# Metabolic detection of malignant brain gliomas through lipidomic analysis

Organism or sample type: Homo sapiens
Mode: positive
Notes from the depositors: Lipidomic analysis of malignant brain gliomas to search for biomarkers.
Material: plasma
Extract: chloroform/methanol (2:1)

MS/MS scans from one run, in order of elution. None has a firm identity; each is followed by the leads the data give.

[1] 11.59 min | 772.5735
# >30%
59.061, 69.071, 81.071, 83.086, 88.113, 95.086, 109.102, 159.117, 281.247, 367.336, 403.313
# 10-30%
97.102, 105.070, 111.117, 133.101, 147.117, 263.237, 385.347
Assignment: Low-mass fragments fit 159.117 C12H15+, 147.117 C11H15+, 133.101 C10H13+, 111.117 C8H15+, 109.102 C8H13+, 105.070 C8H9+, 97.102 C7H13+, 95.086 C7H11+, 88.113 C5H14N+, 83.086 C6H11+, 81.071 C6H9+, 69.071 C5H9+, 59.061 C2H7N2+.

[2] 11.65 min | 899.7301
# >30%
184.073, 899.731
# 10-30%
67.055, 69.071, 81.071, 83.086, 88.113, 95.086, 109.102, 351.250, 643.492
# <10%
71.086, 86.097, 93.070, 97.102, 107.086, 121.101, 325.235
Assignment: Low-mass fragments fit 121.101 C9H13+, 109.102 C8H13+, 107.086 C8H11+, 97.102 C7H13+, 95.086 C7H11+, 93.070 C7H9+, 88.113 C5H14N+, 86.097 C5H12N+, 83.086 C6H11+, 81.071 C6H9+, 71.086 C5H11+, 69.071 C5H9+, 67.055 C5H7+.

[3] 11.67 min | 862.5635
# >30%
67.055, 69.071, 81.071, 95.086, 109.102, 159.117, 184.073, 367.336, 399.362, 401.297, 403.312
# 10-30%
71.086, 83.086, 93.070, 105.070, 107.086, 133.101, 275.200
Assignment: Low-mass fragments fit 159.117 C12H15+, 133.101 C10H13+, 109.102 C8H13+, 107.086 C8H11+, 105.070 C8H9+, 95.086 C7H11+, 93.070 C7H9+, 83.086 C6H11+, 81.071 C6H9+, 71.086 C5H11+, 69.071 C5H9+, 67.055 C5H7+.

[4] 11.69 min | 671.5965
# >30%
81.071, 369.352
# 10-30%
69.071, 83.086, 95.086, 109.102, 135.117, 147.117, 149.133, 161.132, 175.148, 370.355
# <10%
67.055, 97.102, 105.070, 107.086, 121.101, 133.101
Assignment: Tentative composition C44H79O4+.
Annotated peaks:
m/z 369.352 C27H45+
m/z 175.148 C13H19+
m/z 161.132 C12H17+
m/z 149.133 C11H17+
m/z 147.117 C11H15+
m/z 135.117 C10H15+
m/z 133.101 C10H13+
m/z 121.101 C9H13+
m/z 109.102 C8H13+
m/z 107.086 C8H11+
m/z 105.070 C8H9+
m/z 97.102 C7H13+
m/z 95.086 C7H11+
m/z 83.086 C6H11+
m/z 81.071 C6H9+
m/z 69.071 C5H9+
m/z 67.055 C5H7+

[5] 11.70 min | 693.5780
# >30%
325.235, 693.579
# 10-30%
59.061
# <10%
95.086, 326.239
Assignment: [M+Na]+ of C44H78O4; a weak lead is CCCCCCCCCCCCCC(=O)OC(CO)COC1CCC2(C)C(=CCC3C2CCC2(C)C(C(C)CCCC(C)C)CCC32)C1 or something close to it. This ion alone may not settle the call.
Annotated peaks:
m/z 693.579 C44H78NaO4+ (precursor)
m/z 325.235 C17H34NaO4+
m/z 95.086 C7H11+

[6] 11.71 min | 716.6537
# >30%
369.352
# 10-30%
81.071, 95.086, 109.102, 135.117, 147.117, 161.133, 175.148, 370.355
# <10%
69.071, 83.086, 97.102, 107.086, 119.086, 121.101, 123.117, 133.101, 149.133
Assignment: [M+NH4]+ of C46H82O4; a weak lead is CCCCCCCCCCCCCCCC(=O)OC(CO)COC1CCC2(C)C(=CCC3C2CCC2(C)C(C(C)CCCC(C)C)CCC32)C1 or something close to it. Likely class: Steroids and steroid derivatives.
Annotated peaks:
m/z 369.352 C27H45+
m/z 175.148 C13H19+
m/z 161.133 C12H17+
m/z 149.133 C11H17+
m/z 147.117 C11H15+
m/z 135.117 C10H15+
m/z 133.101 C10H13+
m/z 123.117 C9H15+
m/z 121.101 C9H13+
m/z 119.086 C9H11+
m/z 109.102 C8H13+
m/z 107.086 C8H11+
m/z 97.102 C7H13+
m/z 95.086 C7H11+
m/z 83.086 C6H11+
m/z 81.071 C6H9+
m/z 69.071 C5H9+
Chance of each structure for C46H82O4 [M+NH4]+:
CCCCCCCCCCCCCCCC(=O)OC(CO)COC1CCC2(C)C(=CCC3C2CCC2(C)C(C(C)CCCC(C)C)CCC32)C1 36%
CCCCCCCCCCCCCCCC(=O)OCC(O)COC1CCC2(C)C(=CCC3C2CCC2(C)C(C(C)CCCC(C)C)CCC32)C1 (in silico) 3%
none of these 61%

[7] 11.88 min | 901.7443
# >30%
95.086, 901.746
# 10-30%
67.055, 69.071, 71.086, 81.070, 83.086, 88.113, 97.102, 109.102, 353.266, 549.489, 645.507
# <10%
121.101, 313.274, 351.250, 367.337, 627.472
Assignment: Tentative composition C54H102NaO8+.
Annotated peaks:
m/z 901.746 C54H102NaO8+ (precursor)
m/z 645.507 C38H70NaO6+
m/z 353.266 C19H38NaO4+
m/z 351.250 C19H36NaO4+
m/z 313.274 C19H37O3+
m/z 121.101 C9H13+
m/z 109.102 C8H13+
m/z 97.102 C7H13+
m/z 95.086 C7H11+
m/z 83.086 C6H11+
m/z 81.070 C6H9+
m/z 71.086 C5H11+
m/z 69.071 C5H9+
m/z 67.055 C5H7+

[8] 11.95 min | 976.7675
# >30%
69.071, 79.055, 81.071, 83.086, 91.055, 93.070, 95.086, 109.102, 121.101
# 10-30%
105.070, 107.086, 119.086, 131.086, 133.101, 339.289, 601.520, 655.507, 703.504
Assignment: Low-mass fragments fit 133.101 C10H13+, 131.086 C10H11+, 121.101 C9H13+, 119.086 C9H11+, 109.102 C8H13+, 107.086 C8H11+, 105.070 C8H9+, 95.086 C7H11+, 93.070 C7H9+, 91.055 C7H7+, 83.086 C6H11+, 81.071 C6H9+, 79.055 C6H7+, 69.071 C5H9+. Possible markers: 91.055 (benzyl or tropylium).

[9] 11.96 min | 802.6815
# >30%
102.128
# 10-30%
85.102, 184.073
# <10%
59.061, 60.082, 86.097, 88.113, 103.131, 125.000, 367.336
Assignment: Low-mass fragments fit 102.128 C6H16N+, 88.113 C5H14N+, 86.097 C5H12N+, 85.102 C6H13+, 59.061 C2H7N2+.

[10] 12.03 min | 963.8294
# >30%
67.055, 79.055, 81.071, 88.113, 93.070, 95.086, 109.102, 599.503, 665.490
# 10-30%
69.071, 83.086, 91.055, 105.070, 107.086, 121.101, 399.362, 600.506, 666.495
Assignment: Low-mass fragments fit 121.101 C9H13+, 109.102 C8H13+, 107.086 C8H11+, 105.070 C8H9+, 95.086 C7H11+, 93.070 C7H9+, 91.055 C7H7+, 88.113 C5H14N+, 83.086 C6H11+, 81.071 C6H9+, 79.055 C6H7+, 69.071 C5H9+, 67.055 C5H7+. Possible markers: 91.055 (benzyl or tropylium).

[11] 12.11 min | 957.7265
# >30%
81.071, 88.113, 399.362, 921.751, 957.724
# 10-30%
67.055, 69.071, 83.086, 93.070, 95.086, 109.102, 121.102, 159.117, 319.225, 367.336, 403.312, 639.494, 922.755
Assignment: Mass differences fit HCl to 921.751. Low-mass fragments fit 159.117 C12H15+, 121.102 C9H13+, 109.102 C8H13+, 95.086 C7H11+, 93.070 C7H9+, 88.113 C5H14N+, 83.086 C6H11+, 81.071 C6H9+, 69.071 C5H9+, 67.055 C5H7+.

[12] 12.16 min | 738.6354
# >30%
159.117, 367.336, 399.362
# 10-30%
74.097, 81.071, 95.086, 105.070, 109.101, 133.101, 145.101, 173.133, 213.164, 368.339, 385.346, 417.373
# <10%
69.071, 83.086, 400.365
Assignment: Low-mass fragments fit 173.133 C13H17+, 159.117 C12H15+, 145.101 C11H13+, 133.101 C10H13+, 109.101 C8H13+, 105.070 C8H9+, 95.086 C7H11+, 83.086 C6H11+, 81.071 C6H9+, 74.097 C4H12N+, 69.071 C5H9+.

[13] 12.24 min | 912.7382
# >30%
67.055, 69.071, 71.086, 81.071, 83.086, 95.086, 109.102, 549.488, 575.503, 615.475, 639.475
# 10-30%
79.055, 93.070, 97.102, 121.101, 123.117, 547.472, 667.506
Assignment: Low-mass fragments fit 123.117 C9H15+, 121.101 C9H13+, 109.102 C8H13+, 97.102 C7H13+, 95.086 C7H11+, 93.070 C7H9+, 83.086 C6H11+, 81.071 C6H9+, 79.055 C6H7+, 71.086 C5H11+, 69.071 C5H9+, 67.055 C5H7+.

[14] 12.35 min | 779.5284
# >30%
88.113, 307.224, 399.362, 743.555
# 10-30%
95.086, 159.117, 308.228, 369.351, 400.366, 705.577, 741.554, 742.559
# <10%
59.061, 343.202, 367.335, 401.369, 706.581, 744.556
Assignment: Mass differences fit HCl to 743.555. Low-mass fragments fit 159.117 C12H15+, 95.086 C7H11+, 88.113 C5H14N+, 59.061 C2H7N2+.

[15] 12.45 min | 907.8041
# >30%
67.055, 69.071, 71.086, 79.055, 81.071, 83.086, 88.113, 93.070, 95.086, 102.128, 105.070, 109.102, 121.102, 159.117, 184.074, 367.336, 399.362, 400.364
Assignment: Low-mass fragments fit 159.117 C12H15+, 121.102 C9H13+, 109.102 C8H13+, 105.070 C8H9+, 102.128 C6H16N+, 95.086 C7H11+, 93.070 C7H9+, 88.113 C5H14N+, 83.086 C6H11+, 81.071 C6H9+, 79.055 C6H7+, 71.086 C5H11+, 69.071 C5H9+, 67.055 C5H7+.

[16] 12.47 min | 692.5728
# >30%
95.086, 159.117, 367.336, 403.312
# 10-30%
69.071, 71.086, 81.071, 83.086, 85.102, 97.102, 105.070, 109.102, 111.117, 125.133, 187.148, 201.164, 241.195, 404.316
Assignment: Low-mass fragments fit 159.117 C12H15+, 125.133 C9H17+, 111.117 C8H15+, 109.102 C8H13+, 105.070 C8H9+, 97.102 C7H13+, 95.086 C7H11+, 85.102 C6H13+, 83.086 C6H11+, 81.071 C6H9+, 71.086 C5H11+, 69.071 C5H9+. Tentative formulas, best first: C42H79NO4P+ 0.19.

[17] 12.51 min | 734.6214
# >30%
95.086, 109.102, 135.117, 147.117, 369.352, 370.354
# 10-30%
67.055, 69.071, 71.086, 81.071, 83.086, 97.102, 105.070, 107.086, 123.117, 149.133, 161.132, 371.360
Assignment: Low-mass fragments fit 161.132 C12H17+, 149.133 C11H17+, 147.117 C11H15+, 135.117 C10H15+, 123.117 C9H15+, 109.102 C8H13+, 107.086 C8H11+, 105.070 C8H9+, 97.102 C7H13+, 95.086 C7H11+, 83.086 C6H11+, 81.071 C6H9+, 71.086 C5H11+, 69.071 C5H9+, 67.055 C5H7+.

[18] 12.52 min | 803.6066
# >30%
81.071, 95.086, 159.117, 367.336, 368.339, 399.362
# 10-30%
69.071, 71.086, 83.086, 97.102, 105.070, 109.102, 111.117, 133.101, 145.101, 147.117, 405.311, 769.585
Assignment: Low-mass fragments fit 159.117 C12H15+, 147.117 C11H15+, 145.101 C11H13+, 133.101 C10H13+, 111.117 C8H15+, 109.102 C8H13+, 105.070 C8H9+, 97.102 C7H13+, 95.086 C7H11+, 83.086 C6H11+, 81.071 C6H9+, 71.086 C5H11+, 69.071 C5H9+.

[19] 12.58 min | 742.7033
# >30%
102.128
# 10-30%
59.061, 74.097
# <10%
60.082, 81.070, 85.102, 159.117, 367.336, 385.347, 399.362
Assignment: Low-mass fragments fit 102.128 C6H16N+, 74.097 C4H12N+, 59.061 C2H7N2+.

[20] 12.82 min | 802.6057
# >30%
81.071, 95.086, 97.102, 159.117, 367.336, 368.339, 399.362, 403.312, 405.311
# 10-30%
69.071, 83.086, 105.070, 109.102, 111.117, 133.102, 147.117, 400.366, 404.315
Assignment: Low-mass fragments fit 159.117 C12H15+, 147.117 C11H15+, 133.102 C10H13+, 111.117 C8H15+, 109.102 C8H13+, 105.070 C8H9+, 97.102 C7H13+, 95.086 C7H11+, 83.086 C6H11+, 81.071 C6H9+, 69.071 C5H9+.

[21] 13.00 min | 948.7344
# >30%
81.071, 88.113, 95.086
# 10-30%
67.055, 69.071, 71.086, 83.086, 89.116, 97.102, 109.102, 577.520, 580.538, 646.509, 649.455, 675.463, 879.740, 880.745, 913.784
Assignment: Low-mass fragments fit 109.102 C8H13+, 97.102 C7H13+, 95.086 C7H11+, 88.113 C5H14N+, 83.086 C6H11+, 81.071 C6H9+, 71.086 C5H11+, 69.071 C5H9+, 67.055 C5H7+.

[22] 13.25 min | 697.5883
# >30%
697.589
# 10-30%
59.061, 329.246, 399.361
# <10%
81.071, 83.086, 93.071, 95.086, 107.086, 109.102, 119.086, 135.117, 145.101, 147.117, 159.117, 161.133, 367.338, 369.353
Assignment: Composition C47H78NaO2+; not identified further. Likely class: Steroids and steroid derivatives.
Annotated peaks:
m/z 697.589 C47H78NaO2+ (precursor)
m/z 367.338 C27H43+
m/z 329.246 C20H34NaO2+
m/z 161.133 C12H17+
m/z 159.117 C12H15+
m/z 147.117 C11H15+
m/z 145.101 C11H13+
m/z 135.117 C10H15+
m/z 119.086 C9H11+
m/z 109.102 C8H13+
m/z 107.086 C8H11+
m/z 95.086 C7H11+
m/z 93.071 C7H9+
m/z 83.086 C6H11+
m/z 81.071 C6H9+

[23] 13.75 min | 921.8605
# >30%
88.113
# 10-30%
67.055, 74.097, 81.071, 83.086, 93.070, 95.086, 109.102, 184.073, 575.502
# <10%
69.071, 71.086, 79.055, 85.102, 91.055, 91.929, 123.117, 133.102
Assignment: Tentative composition C58H114NO6+. The selected precursor is its M+1 isotope peak.

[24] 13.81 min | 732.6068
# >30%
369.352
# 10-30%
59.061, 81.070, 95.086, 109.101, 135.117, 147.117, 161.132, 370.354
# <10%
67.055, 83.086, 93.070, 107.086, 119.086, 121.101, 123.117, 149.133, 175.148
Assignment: Low-mass fragments fit 161.132 C12H17+, 149.133 C11H17+, 147.117 C11H15+, 135.117 C10H15+, 123.117 C9H15+, 121.101 C9H13+, 119.086 C9H11+, 109.101 C8H13+, 107.086 C8H11+, 95.086 C7H11+, 93.070 C7H9+, 83.086 C6H11+, 81.070 C6H9+, 67.055 C5H7+, 59.061 C2H7N2+.

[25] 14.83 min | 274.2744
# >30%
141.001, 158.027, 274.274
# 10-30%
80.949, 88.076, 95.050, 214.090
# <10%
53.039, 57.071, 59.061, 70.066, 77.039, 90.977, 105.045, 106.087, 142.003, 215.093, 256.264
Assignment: Composition C16H36NO2+; not identified further.
